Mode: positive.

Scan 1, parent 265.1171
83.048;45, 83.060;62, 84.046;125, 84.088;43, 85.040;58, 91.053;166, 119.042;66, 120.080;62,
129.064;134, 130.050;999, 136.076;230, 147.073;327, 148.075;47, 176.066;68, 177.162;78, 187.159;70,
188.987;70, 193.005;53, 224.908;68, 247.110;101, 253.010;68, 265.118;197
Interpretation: [M+H]+ of C13H16N2O4; a weak lead is Phenylacetylglutamine, NC(=O)CCC(NC(=O)Cc1ccccc1)C(=O)O or something close to it. Likely class: Carboxylic acids and derivatives. This scan alone may not settle the call. Observed at 1.7 min.
Peak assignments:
83.048 C5H7O+
83.060 C4H7N2+
84.046 C4H6NO+
85.040 C3H5N2O+
120.080 C8H10N+
130.050 C5H8NO3+
136.076 C8H10NO+
265.118 C13H17N2O4+ (precursor)
Ranked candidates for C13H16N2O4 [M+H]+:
Phenylacetylglutamine, NC(=O)CCC(NC(=O)Cc1ccccc1)C(=O)O 27%
5-(4-acetylanilino)-2-amino-5-oxopentanoic acid, CC(=O)c1ccc(NC(=O)CCC(N)C(=O)O)cc1 4%
something else 69%

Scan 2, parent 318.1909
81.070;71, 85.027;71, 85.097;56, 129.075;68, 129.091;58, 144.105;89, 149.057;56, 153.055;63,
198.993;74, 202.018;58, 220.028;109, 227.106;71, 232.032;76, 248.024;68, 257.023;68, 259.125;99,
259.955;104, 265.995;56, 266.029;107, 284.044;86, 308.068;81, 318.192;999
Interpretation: Ion formula C15H28NO6+; adduct and structure open. This scan alone may not settle the call. Observed at 2.1 min.

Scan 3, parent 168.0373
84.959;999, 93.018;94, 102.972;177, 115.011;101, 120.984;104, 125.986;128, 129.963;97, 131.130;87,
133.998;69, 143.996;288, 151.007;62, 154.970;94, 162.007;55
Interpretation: Likely inorganic or metal-containing ion. Observed at 2.0 min.

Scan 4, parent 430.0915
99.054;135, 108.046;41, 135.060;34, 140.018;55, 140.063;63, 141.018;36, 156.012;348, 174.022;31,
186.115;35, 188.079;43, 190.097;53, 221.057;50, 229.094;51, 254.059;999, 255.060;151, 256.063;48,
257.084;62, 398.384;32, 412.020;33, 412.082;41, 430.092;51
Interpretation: Tentatively Cc1cc(N(C2OC(C(=O)O)C(O)C(O)C2O)S(=O)(=O)c2ccc(N)cc2)no1 (C16H19N3O9S, [M+H]+). This scan alone may not settle the call. Observed at 2.1 min.
Peak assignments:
99.054 C4H7N2O+
140.018 C2H6NO6+
156.012 C6H6NO2S+
190.097 C10H12N3O+
221.057 C10H9N2O4+
254.059 C10H12N3O3S+
257.084 C12H17O4S+
412.082 C16H18N3O8S+ (H2O lost)
430.092 C16H20N3O9S+ (precursor)
Ranked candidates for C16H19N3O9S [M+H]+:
Cc1cc(N(C2OC(C(=O)O)C(O)C(O)C2O)S(=O)(=O)c2ccc(N)cc2)no1 67%
Cc1cc(N(C(=O)C2OC(O)C(O)C(O)C2O)S(=O)(=O)c2ccc(N)cc2)no1 3%
something else 30%

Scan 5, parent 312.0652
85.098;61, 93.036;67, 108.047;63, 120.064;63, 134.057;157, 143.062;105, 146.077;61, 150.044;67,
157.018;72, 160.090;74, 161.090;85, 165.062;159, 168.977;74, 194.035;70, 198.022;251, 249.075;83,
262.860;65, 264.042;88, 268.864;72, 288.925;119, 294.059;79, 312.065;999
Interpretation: Tentative composition C12H14N3O5S+. This scan alone may not settle the call. Observed at 2.3 min.

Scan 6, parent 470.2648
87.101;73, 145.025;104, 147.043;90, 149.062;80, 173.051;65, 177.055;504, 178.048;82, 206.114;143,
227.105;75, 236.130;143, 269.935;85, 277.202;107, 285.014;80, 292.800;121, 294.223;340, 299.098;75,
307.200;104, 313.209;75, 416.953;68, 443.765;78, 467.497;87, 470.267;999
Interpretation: Likely formula C26H35N3O5 ([M+H]+, ion C26H36N3O5+). This scan alone may not settle the call. Observed at 2.8 min.
Peak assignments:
145.025 C4H5N2O4+
177.055 C10H9O3+
206.114 C7H16N3O4+
277.202 C14H29O5+
294.223 C21H28N+
307.200 C17H27N2O3+
470.267 C26H36N3O5+ (precursor)

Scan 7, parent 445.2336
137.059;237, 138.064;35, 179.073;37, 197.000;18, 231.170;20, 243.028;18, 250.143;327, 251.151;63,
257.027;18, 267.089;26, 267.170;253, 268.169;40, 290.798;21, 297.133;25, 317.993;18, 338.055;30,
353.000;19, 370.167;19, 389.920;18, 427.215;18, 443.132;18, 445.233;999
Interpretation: Likely formula C24H32N2O6 ([M+H]+, ion C24H33N2O6+). Observed at 3.1 min.
Peak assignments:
137.059 C8H9O2+
231.170 C11H23N2O3+
243.028 C13H7O5+
250.143 C14H20NO3+
267.170 C14H23N2O3+
268.169 C18H22NO+
297.133 C15H21O6+
370.167 C21H24NO5+ (C3H9NO lost)
Ranked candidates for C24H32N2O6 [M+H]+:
JBIR-94, COc1cc(CCC(=O)NCCCCNC(=O)CCc2ccc(O)c(OC)c2)ccc1O 39%
something else 61%

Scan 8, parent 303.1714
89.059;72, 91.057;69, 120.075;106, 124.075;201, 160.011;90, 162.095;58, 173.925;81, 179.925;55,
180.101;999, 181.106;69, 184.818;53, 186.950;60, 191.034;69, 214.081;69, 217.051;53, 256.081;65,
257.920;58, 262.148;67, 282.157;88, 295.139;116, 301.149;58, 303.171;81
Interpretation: Tentative composition C17H23N2O3+. Observed at 3.3 min.
Peak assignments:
124.075 C7H10NO+
180.101 C10H14NO2+
303.171 C17H23N2O3+ (precursor)

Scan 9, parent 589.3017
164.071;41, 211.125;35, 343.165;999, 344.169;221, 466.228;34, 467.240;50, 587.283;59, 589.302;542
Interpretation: Tentatively C=CC1=C(C)C(CC2=NC(=Cc3[nH]c(CC4NC(=O)C(C)=C4CC)c(C)c3CCC(=O)O)C(CCC(=O)O)=C2C)NC1=O (C33H40N4O6, [M+H]+). Likely class: Tetrapyrroles and derivatives. Observed at 3.6 min.
Peak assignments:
164.071 C9H10NO2+
343.165 C19H23N2O4+
467.240 C28H35O6+
589.302 C33H41N4O6+ (precursor)
Ranked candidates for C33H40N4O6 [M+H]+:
C=CC1=C(C)C(CC2=NC(=Cc3[nH]c(CC4NC(=O)C(C)=C4CC)c(C)c3CCC(=O)O)C(CCC(=O)O)=C2C)NC1=O 59%
something else 41%

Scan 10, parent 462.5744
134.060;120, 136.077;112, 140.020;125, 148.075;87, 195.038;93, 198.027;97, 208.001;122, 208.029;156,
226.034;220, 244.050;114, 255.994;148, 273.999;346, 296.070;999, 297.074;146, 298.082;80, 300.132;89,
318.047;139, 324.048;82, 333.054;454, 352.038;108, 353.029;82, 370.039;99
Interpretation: Small ions: 136.077 C8H10NO+. No confident formula. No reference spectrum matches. Observed at 3.0 min.

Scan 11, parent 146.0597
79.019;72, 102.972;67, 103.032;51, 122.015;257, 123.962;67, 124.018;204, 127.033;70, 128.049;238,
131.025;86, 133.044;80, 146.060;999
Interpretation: Tentative composition C9H8NO+. May be an in-source fragment. Observed at 2.2 min.

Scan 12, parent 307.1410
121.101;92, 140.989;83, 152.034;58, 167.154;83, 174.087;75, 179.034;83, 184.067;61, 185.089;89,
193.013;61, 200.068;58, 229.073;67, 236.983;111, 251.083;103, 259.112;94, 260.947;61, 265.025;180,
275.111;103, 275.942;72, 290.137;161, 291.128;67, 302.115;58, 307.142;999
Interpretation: Small ions: 167.154 C10H19N2+, 121.101 C9H13+. No confident formula. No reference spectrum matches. Observed at 2.4 min.

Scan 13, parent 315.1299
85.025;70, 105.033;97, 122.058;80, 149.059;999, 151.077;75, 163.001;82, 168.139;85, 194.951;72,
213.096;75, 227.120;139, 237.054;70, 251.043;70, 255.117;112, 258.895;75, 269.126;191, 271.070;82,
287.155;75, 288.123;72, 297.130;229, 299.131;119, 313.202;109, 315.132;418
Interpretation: Tentative composition C15H20N2NaO4+. This scan alone may not settle the call. Observed at 3.8 min.
Peak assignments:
85.025 C2H6NaO2+
105.033 C7H5O+
122.058 C5H9NNaO+
149.059 C9H9O2+
163.001 C6H4NaO4+
168.139 C10H18NO+
269.126 C14H18N2NaO2+ (CH2O2 lost)
271.070 C12H12N2NaO4+ (C3H8 lost)
315.132 C15H20N2NaO4+ (precursor)

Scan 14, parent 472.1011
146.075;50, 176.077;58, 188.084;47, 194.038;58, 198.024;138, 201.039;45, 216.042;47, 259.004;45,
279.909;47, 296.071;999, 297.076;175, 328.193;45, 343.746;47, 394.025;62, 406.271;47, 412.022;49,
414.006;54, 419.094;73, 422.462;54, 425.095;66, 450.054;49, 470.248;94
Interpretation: Likely formula C18H21N3O10S ([M+H]+, ion C18H22N3O10S+). This scan alone may not settle the call. Observed at 2.6 min.
Peak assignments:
146.075 C5H12N3S+
188.084 C7H14N3OS+
194.038 C8H8N3OS+
198.024 C4H8NO8+
201.039 C8H9O6+
296.071 C12H14N3O4S+
394.025 C16H12NO9S+ (C2H10N2O lost)
Ranked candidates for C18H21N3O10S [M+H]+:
CC(=O)Nc1ccc(S(=O)(=O)N(c2cc(C)on2)C2OC(C(=O)O)C(O)C(O)C2O)cc1 (in silico) 15%
CC(=O)Nc1ccc(S(=O)(=O)Nc2cc(CC3OC(C(=O)O)C(O)C(O)C3O)on2)cc1 (in silico) 3%
something else 82%

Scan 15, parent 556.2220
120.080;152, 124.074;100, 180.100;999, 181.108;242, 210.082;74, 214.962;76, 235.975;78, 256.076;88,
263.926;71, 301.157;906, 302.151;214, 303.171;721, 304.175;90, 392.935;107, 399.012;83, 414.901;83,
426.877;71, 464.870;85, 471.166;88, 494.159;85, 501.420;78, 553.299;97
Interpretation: Small ions: 120.080 C8H10N+. No confident formula. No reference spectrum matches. Observed at 3.6 min.

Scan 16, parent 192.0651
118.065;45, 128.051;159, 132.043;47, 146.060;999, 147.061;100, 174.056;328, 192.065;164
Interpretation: Likely (2-oxo-2,3-dihydro-1H-indol-3-yl)acetic acid, O=C(O)CC1C(O)=Nc2ccccc21 (C10H9NO3, [M+H]+). Likely class: Indoles and derivatives. Observed at 2.2 min.
Peak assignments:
118.065 C8H8N+ (C2H2O3 lost)
128.051 C9H6N+ (CH2O2 + H2O lost)
146.060 C9H8NO+ (CH2O2 lost)
174.056 C10H8NO2+ (H2O lost)
192.065 C10H10NO3+ (precursor)
Ranked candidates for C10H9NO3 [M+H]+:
(2-oxo-2,3-dihydro-1H-indol-3-yl)acetic acid, O=C(O)CC1C(O)=Nc2ccccc21 78%
4-hydroxy-1,2-dihydroquinoline-2-carboxylic acid, O=C(O)C1C=C(O)c2ccccc2N1 3%
something else 19%

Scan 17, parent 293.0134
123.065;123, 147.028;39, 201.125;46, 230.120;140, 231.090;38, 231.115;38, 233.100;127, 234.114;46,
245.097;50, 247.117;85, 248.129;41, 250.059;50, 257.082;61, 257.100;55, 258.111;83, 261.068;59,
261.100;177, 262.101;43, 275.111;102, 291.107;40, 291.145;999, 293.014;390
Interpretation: Tentative composition C9H10N4NaO2S2+. This scan alone may not settle the call. Some main peaks are unassigned, so the spectrum may be mixed. Observed at 2.2 min.

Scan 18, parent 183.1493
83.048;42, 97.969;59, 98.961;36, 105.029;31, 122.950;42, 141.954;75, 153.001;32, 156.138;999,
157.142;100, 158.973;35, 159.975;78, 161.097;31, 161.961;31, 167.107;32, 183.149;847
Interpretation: Likely formula C10H18N2O ([M+H]+, ion C10H19N2O+). Observed at 3.0 min.
Peak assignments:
83.048 C5H7O+
156.138 C9H18NO+ (HCN lost)
183.149 C10H19N2O+ (precursor)

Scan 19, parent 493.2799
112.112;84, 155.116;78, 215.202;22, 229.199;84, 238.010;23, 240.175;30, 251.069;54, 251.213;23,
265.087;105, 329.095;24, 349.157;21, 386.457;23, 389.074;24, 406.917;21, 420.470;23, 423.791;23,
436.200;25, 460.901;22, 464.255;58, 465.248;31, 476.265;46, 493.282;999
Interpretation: Ion formula C28H37N4O4+; adduct and structure open. This scan alone may not settle the call. Observed at 2.5 min.

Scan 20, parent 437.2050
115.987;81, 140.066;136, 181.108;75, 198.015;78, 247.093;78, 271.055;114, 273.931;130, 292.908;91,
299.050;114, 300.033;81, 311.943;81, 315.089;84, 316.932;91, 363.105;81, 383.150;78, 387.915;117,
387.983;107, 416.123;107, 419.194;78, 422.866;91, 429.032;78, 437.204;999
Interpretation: Tentative composition C23H30N2NaO5+. This scan alone may not settle the call. Observed at 3.1 min.

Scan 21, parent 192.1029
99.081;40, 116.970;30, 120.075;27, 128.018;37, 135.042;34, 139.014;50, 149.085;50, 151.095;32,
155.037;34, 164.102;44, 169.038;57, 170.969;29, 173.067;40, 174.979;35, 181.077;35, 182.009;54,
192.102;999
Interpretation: Tentative composition C11H14NO2+. This scan alone may not settle the call. Observed at 2.0 min.

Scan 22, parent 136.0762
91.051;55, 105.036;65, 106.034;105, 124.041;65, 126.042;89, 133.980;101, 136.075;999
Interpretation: Tentative composition C8H10NO+. This scan alone may not settle the call. Observed at 1.7 min.

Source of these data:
Organism: Homo sapiens
Acquired on: impact
Study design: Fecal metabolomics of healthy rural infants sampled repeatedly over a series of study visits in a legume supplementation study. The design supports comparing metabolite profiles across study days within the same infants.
Extract: ethanol-water (9:1)
Clinical group: healthy
Material: feces
Time: day 12
Method: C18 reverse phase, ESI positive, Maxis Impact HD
Data set: Malawi Legume Study
Accession: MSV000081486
